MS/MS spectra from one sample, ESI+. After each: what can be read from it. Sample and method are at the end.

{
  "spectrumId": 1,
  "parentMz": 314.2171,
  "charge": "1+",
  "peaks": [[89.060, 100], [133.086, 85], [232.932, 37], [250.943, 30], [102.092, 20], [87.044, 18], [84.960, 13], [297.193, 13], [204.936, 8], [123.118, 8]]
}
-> Tentatively hexaethylene glycol monomethyl ether, COCCOCCOCCOCCOCCOCCO (C13H28O7, [M+NH4]+). (p = 0.52). It comes off at 1.9 min.
Possible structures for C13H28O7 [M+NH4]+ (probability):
  hexaethylene glycol monomethyl ether, COCCOCCOCCOCCOCCOCCO: 52%
  OCCCOCCOCCOCCOCCOCCO: 10%
  other: 38%
Peak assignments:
  87.044: C4H7O2+
  89.060: C4H9O2+
  133.086: C6H13O3+

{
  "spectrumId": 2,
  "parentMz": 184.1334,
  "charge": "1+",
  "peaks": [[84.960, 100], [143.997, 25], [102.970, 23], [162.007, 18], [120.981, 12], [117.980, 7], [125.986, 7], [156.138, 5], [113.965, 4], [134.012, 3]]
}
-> Ion formula C10H18NO2+; adduct and structure open. Another ion of the same compound would help confirm this. Some main peaks are unassigned, so the spectrum may be mixed. It comes off at 1.9 min.

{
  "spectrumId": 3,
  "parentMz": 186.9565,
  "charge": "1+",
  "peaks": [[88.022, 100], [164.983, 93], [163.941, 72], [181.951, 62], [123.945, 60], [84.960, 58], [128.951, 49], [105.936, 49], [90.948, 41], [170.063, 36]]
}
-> Likely inorganic or metal-containing ion. (p = 0.80). It comes off at 1.5 min.

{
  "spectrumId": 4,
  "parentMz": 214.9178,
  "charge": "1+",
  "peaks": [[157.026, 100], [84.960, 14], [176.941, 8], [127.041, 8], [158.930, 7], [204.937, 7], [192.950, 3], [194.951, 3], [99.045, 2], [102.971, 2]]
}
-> Likely inorganic or metal-containing ion. (p = 0.80). It comes off at 1.4 min.

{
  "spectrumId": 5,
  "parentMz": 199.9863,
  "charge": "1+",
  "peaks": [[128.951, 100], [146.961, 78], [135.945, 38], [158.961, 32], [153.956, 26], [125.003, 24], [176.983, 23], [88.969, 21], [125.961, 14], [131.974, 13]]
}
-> Likely inorganic or metal-containing ion. (p = 0.80). It comes off at 1.7 min.

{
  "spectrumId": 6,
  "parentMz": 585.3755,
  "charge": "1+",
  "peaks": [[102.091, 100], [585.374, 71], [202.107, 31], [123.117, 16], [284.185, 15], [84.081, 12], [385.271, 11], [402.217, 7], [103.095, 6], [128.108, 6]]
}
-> Best ion formula, uncertain: C30H53N2O9+. (p = 0.69). It comes off at 1.9 min.
Possible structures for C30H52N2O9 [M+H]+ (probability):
  CC1(C)CC(OC(=O)CCC(=O)OC2CC(C)(C)N(CCOC(=O)CCC(=O)O)C(C)(C)C2)CC(C)(C)N1CCO (in silico): 10%
  other: 90%
Peak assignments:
  84.081: C5H10N+
  102.091: C5H12NO+
  123.117: C9H15+
  128.108: C7H14NO+
  202.107: C9H16NO4+
  284.185: C15H26NO4+
  385.271: C20H37N2O5+
  585.374: C30H53N2O9+ precursor

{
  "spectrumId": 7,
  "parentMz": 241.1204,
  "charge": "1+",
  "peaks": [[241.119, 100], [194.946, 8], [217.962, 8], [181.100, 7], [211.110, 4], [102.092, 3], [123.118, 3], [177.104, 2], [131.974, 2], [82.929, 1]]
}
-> Precursor loses CH2O to 211.110, C2H4O2 to 181.100, CH2O2 + H2O to 177.104. By mass alone: 123.118 C9H15+, 102.092 C5H12NO+. It comes off at 1.5 min.

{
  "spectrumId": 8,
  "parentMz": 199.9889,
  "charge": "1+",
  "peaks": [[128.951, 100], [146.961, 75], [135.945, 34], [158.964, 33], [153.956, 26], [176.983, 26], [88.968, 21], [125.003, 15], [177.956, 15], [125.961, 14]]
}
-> Likely inorganic or metal-containing ion. (p = 0.80). It comes off at 1.5 min.

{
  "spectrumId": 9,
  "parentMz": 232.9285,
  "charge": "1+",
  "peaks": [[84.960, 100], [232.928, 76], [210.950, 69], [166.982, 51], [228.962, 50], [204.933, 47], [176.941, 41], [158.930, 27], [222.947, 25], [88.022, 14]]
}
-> Likely inorganic or metal-containing ion. (p = 0.80). It comes off at 1.7 min.

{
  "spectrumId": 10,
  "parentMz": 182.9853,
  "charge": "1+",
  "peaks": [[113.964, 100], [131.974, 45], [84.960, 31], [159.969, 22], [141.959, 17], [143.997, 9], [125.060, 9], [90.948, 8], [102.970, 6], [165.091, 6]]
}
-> Likely inorganic or metal-containing ion. (p = 0.80). It comes off at 1.5 min.

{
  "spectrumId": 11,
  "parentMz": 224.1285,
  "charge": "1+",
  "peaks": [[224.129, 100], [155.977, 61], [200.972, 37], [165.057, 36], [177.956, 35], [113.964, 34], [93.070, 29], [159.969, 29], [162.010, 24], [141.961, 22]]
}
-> Best ion formula, uncertain: C12H18NO3+. The call may need more than this one scan. Some main peaks are unassigned, so the spectrum may be mixed. It comes off at 1.6 min.

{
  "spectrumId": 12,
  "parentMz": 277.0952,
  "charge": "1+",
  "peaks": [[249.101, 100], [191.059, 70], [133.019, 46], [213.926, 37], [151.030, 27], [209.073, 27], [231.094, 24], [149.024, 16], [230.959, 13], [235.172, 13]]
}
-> Reads as calcium adduct ion (CaC11H20NO3Na+). (p = 0.52). It comes off at 1.8 min.

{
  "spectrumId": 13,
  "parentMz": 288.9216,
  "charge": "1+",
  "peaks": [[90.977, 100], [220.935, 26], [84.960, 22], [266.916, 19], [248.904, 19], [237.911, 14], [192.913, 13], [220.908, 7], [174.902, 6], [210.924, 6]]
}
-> Likely inorganic or metal-containing ion. (p = 0.65). It comes off at 1.8 min.

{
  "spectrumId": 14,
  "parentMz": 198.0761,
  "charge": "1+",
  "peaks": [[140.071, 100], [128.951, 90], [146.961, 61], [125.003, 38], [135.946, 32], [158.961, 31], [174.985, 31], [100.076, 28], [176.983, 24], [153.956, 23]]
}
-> Best ion formula, uncertain: C9H12NO4+. This scan alone may not settle the call. Some main peaks are unassigned, so the spectrum may be mixed. It comes off at 1.5 min.

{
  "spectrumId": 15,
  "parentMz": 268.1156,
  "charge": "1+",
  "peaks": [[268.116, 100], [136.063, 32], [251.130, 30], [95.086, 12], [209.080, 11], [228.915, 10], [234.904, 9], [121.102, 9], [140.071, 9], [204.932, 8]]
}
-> Best ion formula, uncertain: C11H19NNaO5+. Another ion of the same compound would help confirm this. It comes off at 1.8 min.

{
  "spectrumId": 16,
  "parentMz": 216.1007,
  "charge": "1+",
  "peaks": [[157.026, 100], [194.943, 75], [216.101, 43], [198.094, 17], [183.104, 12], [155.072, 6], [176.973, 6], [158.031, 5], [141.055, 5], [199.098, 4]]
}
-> Best ion formula, uncertain: C11H15NNaO2+. Another ion of the same compound would help confirm this. It comes off at 1.6 min.

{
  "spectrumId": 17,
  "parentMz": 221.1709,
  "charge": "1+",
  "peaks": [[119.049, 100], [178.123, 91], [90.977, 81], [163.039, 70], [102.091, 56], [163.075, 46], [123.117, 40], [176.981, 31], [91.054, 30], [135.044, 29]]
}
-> No confident match or formula. It comes off at 1.6 min.

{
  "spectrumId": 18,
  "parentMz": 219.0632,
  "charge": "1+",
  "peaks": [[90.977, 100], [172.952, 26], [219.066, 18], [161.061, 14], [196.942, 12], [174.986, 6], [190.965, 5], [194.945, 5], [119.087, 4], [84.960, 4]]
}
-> Ion formula C10H12NaO4+; adduct and structure open. Another ion of the same compound would help confirm this. Some main peaks are unassigned, so the spectrum may be mixed. It comes off at 1.8 min.

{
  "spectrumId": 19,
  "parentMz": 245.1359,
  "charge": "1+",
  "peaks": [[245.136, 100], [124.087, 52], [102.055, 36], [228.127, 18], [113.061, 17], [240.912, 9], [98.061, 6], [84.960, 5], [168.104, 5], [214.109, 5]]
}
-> Best ion formula, uncertain: C10H22NaO5+. Another ion of the same compound would help confirm this. It comes off at 1.7 min.

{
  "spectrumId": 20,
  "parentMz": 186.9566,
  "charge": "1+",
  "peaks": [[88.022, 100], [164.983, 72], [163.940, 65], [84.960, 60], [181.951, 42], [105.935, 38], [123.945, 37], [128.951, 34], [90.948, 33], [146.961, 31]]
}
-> Likely inorganic or metal-containing ion. (p = 0.80). It comes off at 1.9 min.

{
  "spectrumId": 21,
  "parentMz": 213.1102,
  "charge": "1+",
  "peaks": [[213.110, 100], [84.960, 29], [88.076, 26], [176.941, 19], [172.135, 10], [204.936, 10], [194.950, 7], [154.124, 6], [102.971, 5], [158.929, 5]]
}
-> By mass alone: 88.076 C4H10NO+. It comes off at 1.6 min.

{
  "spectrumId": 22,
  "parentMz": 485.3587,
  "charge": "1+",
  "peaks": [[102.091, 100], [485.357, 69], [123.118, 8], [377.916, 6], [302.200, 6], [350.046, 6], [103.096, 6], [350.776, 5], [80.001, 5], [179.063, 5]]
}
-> Tentatively CC1(C)CC(OC(=O)CCC(=O)OC2CC(C)(C)N(CCO)C(C)(C)C2)CC(C)(C)N1CCO (C26H48N2O6, [M+H]+). This scan alone may not settle the call. (p = 0.60). It comes off at 1.6 min.
Possible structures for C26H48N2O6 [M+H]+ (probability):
  CC1(C)CC(OC(=O)CCC(=O)OC2CC(C)(C)N(CCO)C(C)(C)C2)CC(C)(C)N1CCO: 60%
  CCON1C(C)(C)CC(OC(=O)CCC(=O)OC2CC(C)(C)N(OCC)C(C)(C)C2)CC1(C)C: 4%
  other: 36%
Peak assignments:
  102.091: C5H12NO+
  485.357: C26H49N2O6+ precursor

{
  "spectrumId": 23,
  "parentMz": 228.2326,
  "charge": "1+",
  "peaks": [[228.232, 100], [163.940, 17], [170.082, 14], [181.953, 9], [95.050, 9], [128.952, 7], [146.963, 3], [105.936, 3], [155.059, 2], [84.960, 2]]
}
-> Likely inorganic or metal-containing ion. (p = 0.80). It comes off at 1.7 min.

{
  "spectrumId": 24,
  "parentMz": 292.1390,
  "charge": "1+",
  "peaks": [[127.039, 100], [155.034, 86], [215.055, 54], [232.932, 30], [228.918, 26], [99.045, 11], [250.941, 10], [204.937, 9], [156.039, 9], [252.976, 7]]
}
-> Ion C12H22NO7+, likely [M+NH4]+ of C12H18O7; structure open. (p = 0.89). It comes off at 1.4 min.
Peak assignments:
  99.045: C5H7O2+
  127.039: C6H7O3+
  155.034: C7H7O4+
  215.055: C9H11O6+ loss of C3H11NO

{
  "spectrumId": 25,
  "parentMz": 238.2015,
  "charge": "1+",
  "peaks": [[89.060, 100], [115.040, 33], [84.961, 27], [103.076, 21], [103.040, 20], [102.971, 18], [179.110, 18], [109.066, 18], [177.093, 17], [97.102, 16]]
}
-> No confident match or formula. It comes off at 1.7 min.

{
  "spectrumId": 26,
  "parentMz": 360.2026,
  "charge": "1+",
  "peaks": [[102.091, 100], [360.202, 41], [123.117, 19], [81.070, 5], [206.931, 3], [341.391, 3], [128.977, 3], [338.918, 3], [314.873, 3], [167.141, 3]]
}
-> Ion C17H30NO7+, likely [M+H]+ of C17H29NO7; structure open. (p = 0.90). It comes off at 1.4 min.
Possible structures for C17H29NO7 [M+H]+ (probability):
  CC1(C)CC(OC(=O)CC(CC(=O)O)C(=O)O)CC(C)(C)N1CCO (in silico): 13%
  other: 87%
Peak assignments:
  81.070: C6H9+
  102.091: C5H12NO+
  123.117: C9H15+
  360.202: C17H30NO7+ precursor

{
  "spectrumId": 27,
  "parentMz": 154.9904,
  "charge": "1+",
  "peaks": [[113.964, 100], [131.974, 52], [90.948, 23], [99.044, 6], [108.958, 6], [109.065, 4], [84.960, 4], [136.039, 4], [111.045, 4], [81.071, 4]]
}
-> Likely inorganic or metal-containing ion. (p = 0.80). It comes off at 1.4 min.

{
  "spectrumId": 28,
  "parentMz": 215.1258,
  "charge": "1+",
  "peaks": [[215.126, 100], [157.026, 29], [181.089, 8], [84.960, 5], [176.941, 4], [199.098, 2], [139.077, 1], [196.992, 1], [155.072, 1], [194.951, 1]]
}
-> Best ion formula, uncertain: C9H20NaO4+. Another ion of the same compound would help confirm this. It comes off at 1.8 min.

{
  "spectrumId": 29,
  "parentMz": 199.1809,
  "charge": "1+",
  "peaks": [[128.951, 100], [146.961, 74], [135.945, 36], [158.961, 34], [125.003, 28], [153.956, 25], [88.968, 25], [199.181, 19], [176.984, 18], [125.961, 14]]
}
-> Best ion formula, uncertain: C11H23N2O+. The call may need more than this one scan. Some main peaks are unassigned, so the spectrum may be mixed. It comes off at 1.7 min.

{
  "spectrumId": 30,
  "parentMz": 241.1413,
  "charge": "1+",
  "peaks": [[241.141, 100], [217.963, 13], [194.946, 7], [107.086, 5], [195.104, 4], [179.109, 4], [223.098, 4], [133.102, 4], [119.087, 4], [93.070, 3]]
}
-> Not annotated. It comes off at 1.9 min.

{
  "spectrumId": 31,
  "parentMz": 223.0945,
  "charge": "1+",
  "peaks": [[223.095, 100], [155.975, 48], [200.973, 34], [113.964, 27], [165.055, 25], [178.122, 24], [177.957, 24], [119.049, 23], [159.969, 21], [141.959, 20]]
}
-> Best ion formula, uncertain: C10H16NaO4+. This scan alone may not settle the call. Some main peaks are unassigned, so the spectrum may be mixed. It comes off at 1.5 min.

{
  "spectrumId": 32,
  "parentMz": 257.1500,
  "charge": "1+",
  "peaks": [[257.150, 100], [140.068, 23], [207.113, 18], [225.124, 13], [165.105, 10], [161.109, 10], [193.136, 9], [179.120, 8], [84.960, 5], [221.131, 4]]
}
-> Best ion formula, uncertain: C12H21N2O4+. The call may need more than this one scan. It comes off at 1.9 min.

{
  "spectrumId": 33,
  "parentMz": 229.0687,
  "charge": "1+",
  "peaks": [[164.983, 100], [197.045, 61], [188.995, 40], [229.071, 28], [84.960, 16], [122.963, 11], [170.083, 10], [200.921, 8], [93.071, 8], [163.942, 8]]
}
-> Best ion formula, uncertain: C8H14NaO6+. The call may need more than this one scan. It comes off at 1.5 min.

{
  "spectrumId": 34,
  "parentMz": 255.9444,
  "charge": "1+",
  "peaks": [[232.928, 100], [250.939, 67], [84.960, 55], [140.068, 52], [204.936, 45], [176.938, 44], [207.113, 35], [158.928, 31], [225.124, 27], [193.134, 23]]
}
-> Likely inorganic or metal-containing ion. (p = 0.80). It comes off at 1.9 min.

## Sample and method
Organism or sample type: Zea mays with Bacillus subtilis
MS platform: Q-Exactive
Study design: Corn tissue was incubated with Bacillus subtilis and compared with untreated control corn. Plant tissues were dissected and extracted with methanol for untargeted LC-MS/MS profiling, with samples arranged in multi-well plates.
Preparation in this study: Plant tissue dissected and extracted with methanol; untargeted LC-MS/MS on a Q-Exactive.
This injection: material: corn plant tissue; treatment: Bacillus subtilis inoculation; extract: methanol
Project: Corn-Bacillus Interaction V
MassIVE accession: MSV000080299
